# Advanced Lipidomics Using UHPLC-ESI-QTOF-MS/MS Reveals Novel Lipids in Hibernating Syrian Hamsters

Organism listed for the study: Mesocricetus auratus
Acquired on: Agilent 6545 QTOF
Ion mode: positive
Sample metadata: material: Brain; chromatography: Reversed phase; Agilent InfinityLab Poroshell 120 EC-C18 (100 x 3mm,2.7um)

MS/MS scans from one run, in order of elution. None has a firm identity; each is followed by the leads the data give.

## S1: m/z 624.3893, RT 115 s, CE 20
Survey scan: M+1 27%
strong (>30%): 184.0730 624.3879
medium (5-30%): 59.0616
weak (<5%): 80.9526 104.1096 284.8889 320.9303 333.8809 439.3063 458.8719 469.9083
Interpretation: Tentatively the lipid PC 22:1;O2 (C30H59NO10P, [M]+). Estimated probability 0.57.
Fragment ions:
  624.3879: precursor
  184.0730: C5H15NO4P+

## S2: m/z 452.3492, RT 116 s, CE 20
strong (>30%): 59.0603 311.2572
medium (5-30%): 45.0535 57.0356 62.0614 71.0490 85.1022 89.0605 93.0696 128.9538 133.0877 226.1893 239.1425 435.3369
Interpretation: Small ions: 89.0605 C4H9O2+, 85.1022 C6H13+, 62.0614 C2H8NO+, 59.0603 C2H7N2+. Possible markers: 89.0605 (polyethylene glycol unit).

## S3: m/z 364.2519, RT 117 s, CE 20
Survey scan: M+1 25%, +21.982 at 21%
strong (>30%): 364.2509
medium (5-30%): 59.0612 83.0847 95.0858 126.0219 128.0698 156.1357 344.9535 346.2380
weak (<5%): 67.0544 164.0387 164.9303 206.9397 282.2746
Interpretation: [M+H]+ of C18H37NO4S; a weak lead is Tau-C16:0, CCCCCCCCCCCCCCCC(=O)NCCS(=O)(=O)O or something close to it. Estimated probability 0.57.
Fragment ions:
  364.2509: precursor
  346.2380: C18H36NO3S+
  164.0387: C5H10NO3S+
  128.0698: C6H10NO2+
  126.0219: C2H8NO3S+
  95.0858: C7H11+
  83.0847: C6H11+
  67.0544: C5H7+
Candidates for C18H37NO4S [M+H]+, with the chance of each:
  Tau-C16:0, CCCCCCCCCCCCCCCC(=O)NCCS(=O)(=O)O (57%)
  other (43%)

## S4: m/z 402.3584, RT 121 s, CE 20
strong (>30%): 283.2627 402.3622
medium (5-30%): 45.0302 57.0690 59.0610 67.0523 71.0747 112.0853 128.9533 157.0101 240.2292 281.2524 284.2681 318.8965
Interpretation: Ion formula probably C23H48NO4+. This spectrum alone may not be enough to confirm it. Estimated probability 0.66.
Fragment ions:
  283.2627: C18H35O2+
  240.2292: C15H30NO+
  67.0523: C5H7+
  57.0690: C4H9+
Candidates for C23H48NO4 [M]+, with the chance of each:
  2-hexadecanoyloxyethyl-bis(2-hydroxyethyl)-methylazanium, CCCCCCCCCCCCCCCC(=O)OCC[N+](C)(CCO)CCO (43%)
  other (57%)

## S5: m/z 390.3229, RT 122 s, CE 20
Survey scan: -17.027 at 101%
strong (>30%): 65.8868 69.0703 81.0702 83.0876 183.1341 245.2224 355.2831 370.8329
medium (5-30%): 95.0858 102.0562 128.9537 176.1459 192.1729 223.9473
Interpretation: Ion formula probably C21H44NO5+. Estimated probability 0.70.
Fragment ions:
  355.2831: C21H39O4+
  192.1729: C13H22N+
  95.0858: C7H11+
  81.0702: C6H9+
  69.0703: C5H9+

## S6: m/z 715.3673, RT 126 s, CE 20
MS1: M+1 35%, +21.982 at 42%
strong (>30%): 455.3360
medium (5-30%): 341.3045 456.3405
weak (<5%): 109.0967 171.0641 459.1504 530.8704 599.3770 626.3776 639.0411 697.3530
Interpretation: Tentative formulas, best first: C34H55N2O14+ 0.41.

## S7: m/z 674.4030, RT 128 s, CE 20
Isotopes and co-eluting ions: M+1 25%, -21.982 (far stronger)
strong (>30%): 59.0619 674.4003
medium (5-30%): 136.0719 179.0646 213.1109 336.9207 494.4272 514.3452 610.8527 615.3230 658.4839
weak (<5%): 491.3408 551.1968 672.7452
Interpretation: Mass differences fit C3H9N to 615.3230. Small ions: 59.0619 C2H7N2+.

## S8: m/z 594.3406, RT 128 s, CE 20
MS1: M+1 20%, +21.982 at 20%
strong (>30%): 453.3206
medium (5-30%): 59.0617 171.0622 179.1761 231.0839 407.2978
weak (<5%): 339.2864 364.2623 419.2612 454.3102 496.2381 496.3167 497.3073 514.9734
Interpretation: Ion formula probably C28H53NO10P+. Estimated probability 0.74.
Fragment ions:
  453.3206: C26H45O6+
  407.2978: C21H43O7+
  339.2864: C21H39O3+
  231.0839: C10H15O6+

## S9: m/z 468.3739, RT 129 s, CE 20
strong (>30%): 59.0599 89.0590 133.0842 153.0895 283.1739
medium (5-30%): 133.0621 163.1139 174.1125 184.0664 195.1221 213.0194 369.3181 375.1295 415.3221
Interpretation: Small ions: 89.0590 C4H9O2+, 59.0599 C2H7N2+. Possible markers: 89.0590 (polyethylene glycol unit).

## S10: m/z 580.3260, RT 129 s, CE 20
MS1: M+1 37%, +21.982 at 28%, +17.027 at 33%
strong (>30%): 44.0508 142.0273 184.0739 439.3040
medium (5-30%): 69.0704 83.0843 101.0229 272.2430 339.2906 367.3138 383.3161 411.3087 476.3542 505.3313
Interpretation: Ion formula probably C27H51NO10P+. Estimated probability 0.79.
Fragment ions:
  439.3040: C25H43O6+
  411.3087: C24H43O5+
  383.3161: C23H43O4+
  339.2906: C21H39O3+
  101.0229: C4H5O3+
  83.0843: C6H11+
  69.0704: C5H9+
  44.0508: C2H6N+

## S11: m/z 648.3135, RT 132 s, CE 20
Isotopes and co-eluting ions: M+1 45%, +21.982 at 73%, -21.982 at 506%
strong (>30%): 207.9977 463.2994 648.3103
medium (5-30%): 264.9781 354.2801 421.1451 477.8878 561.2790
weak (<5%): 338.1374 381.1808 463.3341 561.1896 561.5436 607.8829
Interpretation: Ion formula probably C28H52NNaO12P+. This ion alone may not settle the call. Estimated probability 0.61.
Fragment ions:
  648.3103: precursor
  421.1451: C14H30O12P+
  381.1808: C18H31NaO5P+
  207.9977: C3H8NNaO6P+

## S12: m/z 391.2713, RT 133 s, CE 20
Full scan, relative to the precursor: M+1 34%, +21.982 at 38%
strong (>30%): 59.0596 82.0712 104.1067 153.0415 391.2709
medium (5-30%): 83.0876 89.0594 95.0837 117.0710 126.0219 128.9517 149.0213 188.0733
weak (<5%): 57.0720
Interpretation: Small ions: 104.1067 C5H14NO+, 89.0594 C4H9O2+, 59.0596 C2H7N2+. Possible markers: 104.1067 (choline).

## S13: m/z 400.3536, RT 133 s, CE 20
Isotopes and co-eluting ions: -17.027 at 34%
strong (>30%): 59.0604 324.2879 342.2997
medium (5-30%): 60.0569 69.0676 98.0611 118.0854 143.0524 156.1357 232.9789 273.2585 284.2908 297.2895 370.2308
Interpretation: Small ions: 118.0854 C5H12NO2+, 59.0604 C2H7N2+.

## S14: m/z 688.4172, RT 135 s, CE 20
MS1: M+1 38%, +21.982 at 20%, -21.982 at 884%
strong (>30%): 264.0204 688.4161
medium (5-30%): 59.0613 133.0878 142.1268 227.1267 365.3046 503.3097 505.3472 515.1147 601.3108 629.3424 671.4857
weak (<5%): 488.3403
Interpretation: Ion formula probably C33H64NNaO10P+. Estimated probability 0.42.
Fragment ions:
  688.4161: precursor
  629.3424: C30H55NaO10P+
  601.3108: C28H51NaO10P+

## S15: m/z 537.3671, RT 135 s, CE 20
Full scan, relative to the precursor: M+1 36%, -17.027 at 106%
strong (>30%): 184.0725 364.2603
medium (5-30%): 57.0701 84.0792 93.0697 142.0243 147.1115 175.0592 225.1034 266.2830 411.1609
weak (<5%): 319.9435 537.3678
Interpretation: Tentative formulas, best first: C26H54N2O7P+ 0.15. Small ions: 84.0792 C5H10N+, 57.0701 C4H9+.

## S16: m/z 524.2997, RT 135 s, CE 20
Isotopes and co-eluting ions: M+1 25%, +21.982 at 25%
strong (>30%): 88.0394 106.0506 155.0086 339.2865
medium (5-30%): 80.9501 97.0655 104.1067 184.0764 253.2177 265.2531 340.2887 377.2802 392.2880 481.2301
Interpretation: Likely the lipid LPS 18:1 (C24H46NO9P, [M+H]+). Estimated probability 0.74.
Fragment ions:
  392.2880: C20H43NO4P+
  377.2802: C20H42O4P+
  339.2865: C21H39O3+
  265.2531: C18H33O+
  253.2177: C16H29O2+
  184.0764: C12H10NO+
  155.0086: C3H8O5P+
  106.0506: C3H8NO3+
  104.1067: C5H14NO+
  97.0655: C6H9O+
  88.0394: C3H6NO2+

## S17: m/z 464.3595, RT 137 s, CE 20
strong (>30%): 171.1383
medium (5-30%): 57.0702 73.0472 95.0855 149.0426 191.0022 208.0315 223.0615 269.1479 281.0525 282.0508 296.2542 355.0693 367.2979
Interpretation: [M+NH4]+ of C24H46O7; a weak lead is Tetraethylene glycol di(2-ethylhexanoate), CCCCC(CC)C(=O)OCCOCCOCCOCCOC(=O)C(CC)CCCC or something close to it. Estimated probability 0.59.
Fragment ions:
  171.1383: C10H19O2+
  149.0426: C5H9O5+
  95.0855: C7H11+
  57.0702: C4H9+
Candidates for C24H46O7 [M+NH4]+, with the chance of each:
  Tetraethylene glycol di(2-ethylhexanoate), CCCCC(CC)C(=O)OCCOCCOCCOCCOC(=O)C(CC)CCCC (40%)
  other (60%)

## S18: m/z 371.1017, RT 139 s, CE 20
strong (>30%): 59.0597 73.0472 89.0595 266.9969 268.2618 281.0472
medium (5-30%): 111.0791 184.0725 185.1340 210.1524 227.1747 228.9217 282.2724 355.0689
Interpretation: Small ions: 89.0595 C4H9O2+, 59.0597 C2H7N2+. Possible markers: 89.0595 (polyethylene glycol unit).

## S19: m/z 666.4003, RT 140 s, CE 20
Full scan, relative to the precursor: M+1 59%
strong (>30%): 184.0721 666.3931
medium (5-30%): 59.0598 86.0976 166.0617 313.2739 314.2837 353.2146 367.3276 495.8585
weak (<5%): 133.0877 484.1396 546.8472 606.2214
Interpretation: Small ions: 86.0976 C5H12N+, 59.0598 C2H7N2+.

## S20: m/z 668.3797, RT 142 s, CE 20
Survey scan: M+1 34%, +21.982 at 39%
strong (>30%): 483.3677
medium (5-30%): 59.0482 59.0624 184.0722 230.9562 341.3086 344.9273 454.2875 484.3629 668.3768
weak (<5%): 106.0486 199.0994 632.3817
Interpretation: Tentatively the lipid PS 25:1;O2 (C31H58NO12P, [M+H]+). Estimated probability 0.57.
Fragment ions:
  668.3768: precursor
  484.3629: C27H50NO6+
  483.3677: C28H51O6+
  454.2875: C21H45NO7P+
  184.0722: C5H15NO4P+
  106.0486: C3H8NO3+
  59.0482: C3H7O+

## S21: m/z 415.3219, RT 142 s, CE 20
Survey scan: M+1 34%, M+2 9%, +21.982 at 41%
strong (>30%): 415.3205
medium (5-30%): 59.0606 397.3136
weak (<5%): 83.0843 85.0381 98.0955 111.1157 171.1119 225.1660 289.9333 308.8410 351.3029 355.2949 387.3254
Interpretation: Ion formula probably C27H43O3+. This spectrum alone may not be enough to confirm it.

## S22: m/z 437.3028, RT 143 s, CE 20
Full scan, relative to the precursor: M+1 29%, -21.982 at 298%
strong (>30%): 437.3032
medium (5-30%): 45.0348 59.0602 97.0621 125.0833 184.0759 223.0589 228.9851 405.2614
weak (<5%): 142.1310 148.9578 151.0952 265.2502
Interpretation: Small ions: 59.0602 C2H7N2+, 45.0348 C2H5O+.

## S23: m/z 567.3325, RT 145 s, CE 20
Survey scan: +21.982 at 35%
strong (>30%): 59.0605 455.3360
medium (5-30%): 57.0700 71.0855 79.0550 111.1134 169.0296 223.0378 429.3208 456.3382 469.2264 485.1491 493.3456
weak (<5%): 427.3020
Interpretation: Small ions: 79.0550 C6H7+, 71.0855 C5H11+, 59.0605 C2H7N2+, 57.0700 C4H9+.

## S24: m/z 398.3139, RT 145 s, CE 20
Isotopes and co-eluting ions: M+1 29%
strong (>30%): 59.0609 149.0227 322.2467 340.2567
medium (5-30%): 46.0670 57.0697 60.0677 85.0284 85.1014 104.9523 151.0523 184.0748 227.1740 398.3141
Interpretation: Small ions: 85.1014 C6H13+, 59.0609 C2H7N2+, 57.0697 C4H9+.

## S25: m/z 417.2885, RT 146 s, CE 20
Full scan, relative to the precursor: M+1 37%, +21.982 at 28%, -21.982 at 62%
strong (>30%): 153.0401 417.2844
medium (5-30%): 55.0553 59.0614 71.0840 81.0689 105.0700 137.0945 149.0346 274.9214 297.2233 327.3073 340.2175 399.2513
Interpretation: Tentative formulas, best first: C21H42N2O4P+ 0.30. Small ions: 71.0840 C5H11+, 59.0614 C2H7N2+, 55.0553 C4H7+.

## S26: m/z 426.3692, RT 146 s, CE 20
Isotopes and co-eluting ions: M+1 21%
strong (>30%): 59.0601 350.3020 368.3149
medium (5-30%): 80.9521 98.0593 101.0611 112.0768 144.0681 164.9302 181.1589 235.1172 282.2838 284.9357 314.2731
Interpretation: Tentative formulas, best first: C24H48N3O3+ 0.37. Small ions: 101.0611 C5H9O2+, 59.0601 C2H7N2+.

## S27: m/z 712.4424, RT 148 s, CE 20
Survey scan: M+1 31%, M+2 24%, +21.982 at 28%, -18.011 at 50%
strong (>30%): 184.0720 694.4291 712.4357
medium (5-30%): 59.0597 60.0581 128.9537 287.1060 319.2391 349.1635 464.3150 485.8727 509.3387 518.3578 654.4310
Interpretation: Tentative formulas, best first: C41H62NO9+ 0.73; C42H58N5O5+ 0.15. If right, neutral C41H61NO9, [M+H]+. Assuming C41H62NO9+: fragments: 694.4291 C41H60NO8+, 654.4310 C39H60NO7+, 518.3578 C34H48NO3+, 464.3150 C30H42NO3+, 349.1635 C19H25O6+, 319.2391 C24H31+, 287.1060 C20H15O2+. Mass differences fit H2O to 694.4291.

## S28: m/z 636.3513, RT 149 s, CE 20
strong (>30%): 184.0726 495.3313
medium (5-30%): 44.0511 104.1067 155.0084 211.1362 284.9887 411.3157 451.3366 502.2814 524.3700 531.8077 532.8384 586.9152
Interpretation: Mass differences fit C2H8NO4P to 495.3313. Small ions: 104.1067 C5H14NO+, 44.0511 C2H6N+. The spectrum may be mixed.

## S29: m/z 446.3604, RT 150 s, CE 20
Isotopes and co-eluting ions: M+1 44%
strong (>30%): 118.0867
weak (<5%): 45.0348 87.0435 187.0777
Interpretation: Tentative formulas, best first: C23H48N3O5+ 0.12. Small ions: 118.0867 C5H12NO2+.
